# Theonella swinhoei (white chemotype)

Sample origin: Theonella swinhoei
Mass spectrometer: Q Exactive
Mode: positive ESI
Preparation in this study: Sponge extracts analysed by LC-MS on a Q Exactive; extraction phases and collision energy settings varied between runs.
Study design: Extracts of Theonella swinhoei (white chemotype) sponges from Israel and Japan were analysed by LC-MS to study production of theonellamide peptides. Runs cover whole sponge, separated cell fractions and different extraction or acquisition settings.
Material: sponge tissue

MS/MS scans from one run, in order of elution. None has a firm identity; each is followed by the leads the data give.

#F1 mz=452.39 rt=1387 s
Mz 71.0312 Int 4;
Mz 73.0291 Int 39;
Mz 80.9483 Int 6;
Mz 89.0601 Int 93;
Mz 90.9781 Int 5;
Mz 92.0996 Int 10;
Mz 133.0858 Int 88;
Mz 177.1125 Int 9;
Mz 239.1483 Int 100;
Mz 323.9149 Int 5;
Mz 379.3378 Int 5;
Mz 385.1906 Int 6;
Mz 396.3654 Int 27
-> Fragments with one fitting formula: 133.0858 C6H13O3+, 89.0601 C4H9O2+, 73.0291 C3H5O2+. Often a marker: 133.0858 (polyethylene glycol unit), 89.0601 (polyethylene glycol unit); isomers are possible.

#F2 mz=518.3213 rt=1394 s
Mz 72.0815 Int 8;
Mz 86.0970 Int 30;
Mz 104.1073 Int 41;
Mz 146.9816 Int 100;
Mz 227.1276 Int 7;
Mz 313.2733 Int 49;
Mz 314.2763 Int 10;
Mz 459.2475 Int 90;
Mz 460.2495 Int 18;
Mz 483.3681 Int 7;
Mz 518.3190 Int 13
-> Fragments with one fitting formula: 104.1073 C5H14NO+, 86.0970 C5H12N+, 72.0815 C4H10N+. Often a marker: 104.1073 (choline), 86.0970 (leucine or isoleucine immonium); isomers are possible.

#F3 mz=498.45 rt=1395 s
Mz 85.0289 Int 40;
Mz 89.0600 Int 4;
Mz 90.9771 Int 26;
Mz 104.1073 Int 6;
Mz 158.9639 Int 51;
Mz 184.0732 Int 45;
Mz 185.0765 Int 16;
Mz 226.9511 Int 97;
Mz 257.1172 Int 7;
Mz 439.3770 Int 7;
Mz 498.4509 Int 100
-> Fragments with one fitting formula: 104.1073 C5H14NO+, 85.0289 C4H5O2+.

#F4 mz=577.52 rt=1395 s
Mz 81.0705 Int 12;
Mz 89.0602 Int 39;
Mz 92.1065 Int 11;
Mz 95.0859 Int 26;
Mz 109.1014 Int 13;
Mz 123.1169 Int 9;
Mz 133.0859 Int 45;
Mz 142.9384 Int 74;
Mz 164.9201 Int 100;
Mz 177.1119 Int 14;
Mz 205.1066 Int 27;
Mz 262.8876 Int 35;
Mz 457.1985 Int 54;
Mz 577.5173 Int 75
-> Fragments with one fitting formula: 133.0859 C6H13O3+, 123.1169 C9H15+, 109.1014 C8H13+, 95.0859 C7H11+, 89.0602 C4H9O2+, 81.0705 C6H9+. Often a marker: 133.0859 (polyethylene glycol unit), 89.0602 (polyethylene glycol unit); isomers are possible.

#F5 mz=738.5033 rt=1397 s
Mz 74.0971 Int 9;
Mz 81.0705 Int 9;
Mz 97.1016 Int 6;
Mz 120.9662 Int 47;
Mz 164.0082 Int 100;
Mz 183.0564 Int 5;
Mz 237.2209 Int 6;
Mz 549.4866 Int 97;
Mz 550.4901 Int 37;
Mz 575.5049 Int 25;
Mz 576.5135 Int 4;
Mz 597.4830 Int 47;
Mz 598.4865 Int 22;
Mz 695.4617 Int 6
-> Fragments with one fitting formula: 97.1016 C7H13+, 81.0705 C6H9+, 74.0971 C4H12N+.

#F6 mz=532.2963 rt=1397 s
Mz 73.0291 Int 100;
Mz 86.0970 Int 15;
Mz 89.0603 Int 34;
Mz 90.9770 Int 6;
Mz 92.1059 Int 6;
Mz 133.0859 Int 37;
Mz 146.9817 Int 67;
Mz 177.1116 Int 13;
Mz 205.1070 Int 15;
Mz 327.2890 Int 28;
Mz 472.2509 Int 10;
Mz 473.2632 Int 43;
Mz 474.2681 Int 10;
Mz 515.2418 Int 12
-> Fragments with one fitting formula: 133.0859 C6H13O3+, 89.0603 C4H9O2+, 86.0970 C5H12N+, 73.0291 C3H5O2+. Often a marker: 133.0859 (polyethylene glycol unit), 89.0603 (polyethylene glycol unit); isomers are possible.

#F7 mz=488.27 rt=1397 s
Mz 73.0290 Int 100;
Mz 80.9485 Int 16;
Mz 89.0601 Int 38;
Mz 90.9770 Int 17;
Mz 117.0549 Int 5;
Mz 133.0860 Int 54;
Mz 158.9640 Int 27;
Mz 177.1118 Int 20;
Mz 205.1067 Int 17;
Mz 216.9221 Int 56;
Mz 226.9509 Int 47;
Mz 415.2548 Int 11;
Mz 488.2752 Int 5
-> Fragments with one fitting formula: 133.0860 C6H13O3+, 117.0549 C5H9O3+, 89.0601 C4H9O2+, 73.0290 C3H5O2+. Often a marker: 133.0860 (polyethylene glycol unit), 89.0601 (polyethylene glycol unit); isomers are possible.

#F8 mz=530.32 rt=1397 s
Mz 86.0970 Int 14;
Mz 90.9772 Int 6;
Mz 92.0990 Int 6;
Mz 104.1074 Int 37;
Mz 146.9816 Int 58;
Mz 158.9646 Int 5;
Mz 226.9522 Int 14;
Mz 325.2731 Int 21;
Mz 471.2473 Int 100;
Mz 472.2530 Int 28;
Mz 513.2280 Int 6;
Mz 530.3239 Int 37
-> Fragments with one fitting formula: 104.1074 C5H14NO+, 86.0970 C5H12N+. Often a marker: 104.1074 (choline); isomers are possible.

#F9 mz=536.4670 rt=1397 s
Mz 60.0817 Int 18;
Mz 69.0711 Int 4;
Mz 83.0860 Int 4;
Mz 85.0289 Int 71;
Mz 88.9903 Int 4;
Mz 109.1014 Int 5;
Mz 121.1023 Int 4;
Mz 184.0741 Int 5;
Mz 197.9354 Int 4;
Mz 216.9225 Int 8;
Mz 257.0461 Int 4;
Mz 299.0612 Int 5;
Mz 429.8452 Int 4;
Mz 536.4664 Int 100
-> Fragments with one fitting formula: 109.1014 C8H13+, 85.0289 C4H5O2+, 83.0860 C6H11+. Often a marker: 85.0289 (the acylcarnitine marker); isomers are possible.

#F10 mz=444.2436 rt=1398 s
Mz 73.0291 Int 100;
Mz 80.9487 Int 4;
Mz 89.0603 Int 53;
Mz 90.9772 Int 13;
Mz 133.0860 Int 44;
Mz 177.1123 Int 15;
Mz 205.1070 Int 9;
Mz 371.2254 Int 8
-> Fragments with one fitting formula: 133.0860 C6H13O3+, 89.0603 C4H9O2+, 73.0291 C3H5O2+. Often a marker: 133.0860 (polyethylene glycol unit), 89.0603 (polyethylene glycol unit); isomers are possible.

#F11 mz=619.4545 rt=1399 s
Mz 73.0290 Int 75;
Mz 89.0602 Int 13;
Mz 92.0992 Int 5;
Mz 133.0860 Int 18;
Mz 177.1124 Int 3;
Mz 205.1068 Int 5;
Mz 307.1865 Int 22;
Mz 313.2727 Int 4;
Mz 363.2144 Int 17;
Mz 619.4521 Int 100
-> Fragments with one fitting formula: 133.0860 C6H13O3+, 89.0602 C4H9O2+, 73.0290 C3H5O2+. Often a marker: 133.0860 (polyethylene glycol unit), 89.0602 (polyethylene glycol unit); isomers are possible.

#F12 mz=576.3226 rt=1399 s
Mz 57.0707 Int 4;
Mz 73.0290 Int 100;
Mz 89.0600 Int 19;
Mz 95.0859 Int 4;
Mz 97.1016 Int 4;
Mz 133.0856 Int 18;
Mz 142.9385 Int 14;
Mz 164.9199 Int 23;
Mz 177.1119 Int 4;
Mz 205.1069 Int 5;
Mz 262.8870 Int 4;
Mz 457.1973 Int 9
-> Fragments with one fitting formula: 89.0600 C4H9O2+, 73.0290 C3H5O2+. Often a marker: 89.0600 (polyethylene glycol unit); isomers are possible.

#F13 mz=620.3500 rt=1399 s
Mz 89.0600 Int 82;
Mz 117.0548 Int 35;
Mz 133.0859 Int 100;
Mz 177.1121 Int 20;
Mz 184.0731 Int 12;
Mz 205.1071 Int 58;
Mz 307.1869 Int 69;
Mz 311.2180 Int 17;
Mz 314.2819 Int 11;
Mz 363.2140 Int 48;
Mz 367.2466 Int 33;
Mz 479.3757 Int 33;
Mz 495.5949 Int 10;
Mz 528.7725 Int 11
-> Fragments with one fitting formula: 133.0859 C6H13O3+, 117.0548 C5H9O3+, 89.0600 C4H9O2+. Often a marker: 133.0859 (polyethylene glycol unit), 89.0600 (polyethylene glycol unit); isomers are possible.

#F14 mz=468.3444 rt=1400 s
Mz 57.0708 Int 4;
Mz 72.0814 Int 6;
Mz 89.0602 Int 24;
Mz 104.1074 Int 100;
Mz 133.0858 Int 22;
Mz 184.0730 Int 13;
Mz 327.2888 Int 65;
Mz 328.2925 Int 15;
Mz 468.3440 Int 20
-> Fragments with one fitting formula: 133.0858 C6H13O3+, 104.1074 C5H14NO+, 89.0602 C4H9O2+, 72.0814 C4H10N+. Often a marker: 133.0858 (polyethylene glycol unit), 104.1074 (choline), 89.0602 (polyethylene glycol unit); isomers are possible.

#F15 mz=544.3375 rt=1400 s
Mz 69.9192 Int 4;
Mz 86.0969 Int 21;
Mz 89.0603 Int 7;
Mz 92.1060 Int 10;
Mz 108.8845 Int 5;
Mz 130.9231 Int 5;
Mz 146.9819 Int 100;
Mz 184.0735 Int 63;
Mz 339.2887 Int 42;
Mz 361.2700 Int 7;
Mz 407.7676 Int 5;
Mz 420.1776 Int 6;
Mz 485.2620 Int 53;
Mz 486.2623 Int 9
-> Fragments with one fitting formula: 89.0603 C4H9O2+, 86.0969 C5H12N+.

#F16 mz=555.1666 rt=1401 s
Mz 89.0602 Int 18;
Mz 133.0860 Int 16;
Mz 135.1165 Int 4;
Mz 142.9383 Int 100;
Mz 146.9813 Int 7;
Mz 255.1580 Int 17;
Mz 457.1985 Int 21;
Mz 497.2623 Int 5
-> Fragments with one fitting formula: 133.0860 C6H13O3+, 89.0602 C4H9O2+. Often a marker: 133.0860 (polyethylene glycol unit), 89.0602 (polyethylene glycol unit); isomers are possible.

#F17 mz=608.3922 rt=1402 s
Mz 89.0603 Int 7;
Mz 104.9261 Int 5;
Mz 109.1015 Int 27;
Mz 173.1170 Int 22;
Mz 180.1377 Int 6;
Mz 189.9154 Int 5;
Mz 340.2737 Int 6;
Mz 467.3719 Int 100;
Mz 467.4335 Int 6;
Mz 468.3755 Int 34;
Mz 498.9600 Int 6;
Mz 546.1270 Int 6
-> Fragments with one fitting formula: 109.1015 C8H13+, 89.0603 C4H9O2+.

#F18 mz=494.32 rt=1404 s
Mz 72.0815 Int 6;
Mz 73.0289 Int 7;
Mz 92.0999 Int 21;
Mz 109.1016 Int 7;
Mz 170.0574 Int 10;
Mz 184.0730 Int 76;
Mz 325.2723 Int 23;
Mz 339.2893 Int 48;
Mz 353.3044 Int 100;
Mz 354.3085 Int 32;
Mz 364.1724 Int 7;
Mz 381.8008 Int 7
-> Fragments with one fitting formula: 109.1016 C8H13+, 73.0289 C3H5O2+, 72.0815 C4H10N+.

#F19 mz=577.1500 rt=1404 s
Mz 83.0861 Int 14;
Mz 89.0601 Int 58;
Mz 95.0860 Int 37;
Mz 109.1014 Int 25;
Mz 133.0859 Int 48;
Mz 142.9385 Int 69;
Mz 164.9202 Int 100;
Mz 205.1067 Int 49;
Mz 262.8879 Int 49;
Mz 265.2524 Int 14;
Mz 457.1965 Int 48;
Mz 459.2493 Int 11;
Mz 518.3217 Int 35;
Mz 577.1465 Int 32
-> Fragments with one fitting formula: 133.0859 C6H13O3+, 109.1014 C8H13+, 95.0860 C7H11+, 89.0601 C4H9O2+, 83.0861 C6H11+. Often a marker: 133.0859 (polyethylene glycol unit), 89.0601 (polyethylene glycol unit); isomers are possible.

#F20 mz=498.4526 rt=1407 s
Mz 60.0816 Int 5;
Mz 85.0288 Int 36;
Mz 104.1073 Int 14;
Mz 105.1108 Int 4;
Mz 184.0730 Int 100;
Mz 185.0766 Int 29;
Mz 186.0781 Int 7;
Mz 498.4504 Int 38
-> Fragments with one fitting formula: 104.1073 C5H14NO+, 85.0288 C4H5O2+. Often a marker: 85.0288 (the acylcarnitine marker); isomers are possible.

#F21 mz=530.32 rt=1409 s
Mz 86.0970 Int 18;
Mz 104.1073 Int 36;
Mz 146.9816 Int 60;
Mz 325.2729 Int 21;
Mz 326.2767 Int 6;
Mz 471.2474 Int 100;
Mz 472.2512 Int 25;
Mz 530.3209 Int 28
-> Fragments with one fitting formula: 104.1073 C5H14NO+, 86.0970 C5H12N+. Often a marker: 104.1073 (choline), 86.0970 (leucine or isoleucine immonium); isomers are possible.

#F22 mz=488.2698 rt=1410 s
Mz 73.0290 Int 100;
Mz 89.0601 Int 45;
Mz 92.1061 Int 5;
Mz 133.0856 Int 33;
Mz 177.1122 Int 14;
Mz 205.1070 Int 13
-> Fragments with one fitting formula: 89.0601 C4H9O2+, 73.0290 C3H5O2+. Often a marker: 89.0601 (polyethylene glycol unit); isomers are possible.

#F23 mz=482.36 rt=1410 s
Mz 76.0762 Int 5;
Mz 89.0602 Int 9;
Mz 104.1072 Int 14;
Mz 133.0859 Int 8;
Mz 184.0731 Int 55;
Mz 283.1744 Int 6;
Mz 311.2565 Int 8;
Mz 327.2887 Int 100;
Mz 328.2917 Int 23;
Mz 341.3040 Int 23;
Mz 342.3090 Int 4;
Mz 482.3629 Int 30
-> Fragments with one fitting formula: 133.0859 C6H13O3+, 104.1072 C5H14NO+, 89.0602 C4H9O2+.

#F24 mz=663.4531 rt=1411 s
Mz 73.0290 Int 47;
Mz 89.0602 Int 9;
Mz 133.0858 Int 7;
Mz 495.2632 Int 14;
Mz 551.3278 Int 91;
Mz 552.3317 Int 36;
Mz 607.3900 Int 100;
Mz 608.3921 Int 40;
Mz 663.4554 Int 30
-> Fragments with one fitting formula: 89.0602 C4H9O2+, 73.0290 C3H5O2+.

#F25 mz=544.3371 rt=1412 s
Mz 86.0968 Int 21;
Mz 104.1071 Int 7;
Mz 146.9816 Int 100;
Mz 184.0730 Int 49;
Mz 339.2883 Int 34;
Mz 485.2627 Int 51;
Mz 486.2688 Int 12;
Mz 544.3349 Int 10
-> Fragments with one fitting formula: 104.1071 C5H14NO+, 86.0968 C5H12N+.

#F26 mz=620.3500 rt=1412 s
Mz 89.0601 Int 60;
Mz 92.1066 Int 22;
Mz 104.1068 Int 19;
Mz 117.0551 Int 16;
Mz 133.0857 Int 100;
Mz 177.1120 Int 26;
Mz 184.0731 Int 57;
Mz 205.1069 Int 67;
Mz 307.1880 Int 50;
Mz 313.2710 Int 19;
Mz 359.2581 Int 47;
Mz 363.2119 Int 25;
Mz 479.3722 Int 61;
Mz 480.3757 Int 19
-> Fragments with one fitting formula: 117.0551 C5H9O3+, 104.1068 C5H14NO+, 89.0601 C4H9O2+. Often a marker: 104.1068 (choline), 89.0601 (polyethylene glycol unit); isomers are possible.

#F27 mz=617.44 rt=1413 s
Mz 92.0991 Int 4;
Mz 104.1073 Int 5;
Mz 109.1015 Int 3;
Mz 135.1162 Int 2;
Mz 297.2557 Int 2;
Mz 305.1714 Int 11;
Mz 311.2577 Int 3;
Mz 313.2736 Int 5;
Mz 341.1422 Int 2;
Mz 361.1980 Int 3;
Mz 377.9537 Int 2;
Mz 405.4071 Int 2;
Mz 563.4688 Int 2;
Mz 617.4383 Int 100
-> Fragments with one fitting formula: 109.1015 C8H13+, 104.1073 C5H14NO+. Often a marker: 104.1073 (choline); isomers are possible.

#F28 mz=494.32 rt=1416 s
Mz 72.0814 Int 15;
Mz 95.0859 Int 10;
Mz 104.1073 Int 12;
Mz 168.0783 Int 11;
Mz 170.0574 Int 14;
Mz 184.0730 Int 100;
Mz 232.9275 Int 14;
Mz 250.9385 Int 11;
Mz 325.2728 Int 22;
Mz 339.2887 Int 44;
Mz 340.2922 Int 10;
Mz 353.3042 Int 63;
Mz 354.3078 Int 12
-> Fragments with one fitting formula: 104.1073 C5H14NO+, 95.0859 C7H11+, 72.0814 C4H10N+.

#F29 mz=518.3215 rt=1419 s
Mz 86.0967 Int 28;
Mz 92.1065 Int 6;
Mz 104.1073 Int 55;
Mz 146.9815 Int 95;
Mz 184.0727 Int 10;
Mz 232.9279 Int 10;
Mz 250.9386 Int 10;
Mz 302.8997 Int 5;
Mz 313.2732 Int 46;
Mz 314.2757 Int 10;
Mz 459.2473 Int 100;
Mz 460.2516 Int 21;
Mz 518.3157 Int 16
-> Fragments with one fitting formula: 104.1073 C5H14NO+, 86.0967 C5H12N+. Often a marker: 104.1073 (choline); isomers are possible.
